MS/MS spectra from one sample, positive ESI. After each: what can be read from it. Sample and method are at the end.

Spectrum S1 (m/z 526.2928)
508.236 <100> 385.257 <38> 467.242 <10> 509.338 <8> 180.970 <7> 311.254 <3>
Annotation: Best ion formula, uncertain: C27H45NO7P+. This scan alone may not settle the call. Much of the strong signal is not assigned to this ion. Observed at 411 s.

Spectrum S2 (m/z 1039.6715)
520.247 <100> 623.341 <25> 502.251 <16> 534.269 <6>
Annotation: Best ion formula, uncertain: C52H101N2O14P2+. This scan alone may not settle the call. Much of the strong signal is not assigned to this ion. Observed at 412 s.

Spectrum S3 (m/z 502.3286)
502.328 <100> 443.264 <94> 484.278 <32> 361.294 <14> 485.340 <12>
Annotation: Best ion formula, uncertain: C26H49NO6P+. This scan alone may not settle the call. Much of the strong signal is not assigned to this ion. Observed at 413 s.

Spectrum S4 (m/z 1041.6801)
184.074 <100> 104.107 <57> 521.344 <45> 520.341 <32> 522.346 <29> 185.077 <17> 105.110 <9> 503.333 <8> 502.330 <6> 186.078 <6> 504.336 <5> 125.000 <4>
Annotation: Best ion formula, uncertain: C52H101N2O14P2+. The selected precursor is its M+2 isotope peak. Observed at 415 s.

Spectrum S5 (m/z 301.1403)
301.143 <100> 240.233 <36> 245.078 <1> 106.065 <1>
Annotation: Ion formula C16H22NaO4+; adduct and structure open. This ion alone may not settle the call. Observed at 416 s.

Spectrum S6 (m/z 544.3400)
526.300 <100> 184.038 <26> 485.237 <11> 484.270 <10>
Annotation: Ion formula C28H51NO7P+; adduct and structure open. This scan alone may not settle the call. Observed at 422 s.

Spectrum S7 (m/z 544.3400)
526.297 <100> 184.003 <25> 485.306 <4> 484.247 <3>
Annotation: Ion formula C28H51NO7P+; adduct and structure open. This scan alone may not settle the call. Much of the strong signal is not assigned to this ion. Observed at 431 s.

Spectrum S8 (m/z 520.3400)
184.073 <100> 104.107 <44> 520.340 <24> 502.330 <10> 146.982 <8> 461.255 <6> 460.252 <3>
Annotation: Tentatively the lipid LPC 18:2 (C26H50NO7P, [M+H]+). Observed at 437 s.
Annotated peaks: 104.107 C5H14NO+; 184.073 C5H15NO4P+; 502.330 C26H49NO6P+ (loss of H2O); 520.340 C26H51NO7P+ (precursor)

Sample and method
Organism: Homo sapiens
Mass spectrometer: LTQ Velos ETD
Preparation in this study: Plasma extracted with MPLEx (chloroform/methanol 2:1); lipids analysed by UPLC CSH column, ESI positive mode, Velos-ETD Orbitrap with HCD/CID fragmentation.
Material: blood plasma
Method: LC-MS/MS lipidomics, positive mode
Clinical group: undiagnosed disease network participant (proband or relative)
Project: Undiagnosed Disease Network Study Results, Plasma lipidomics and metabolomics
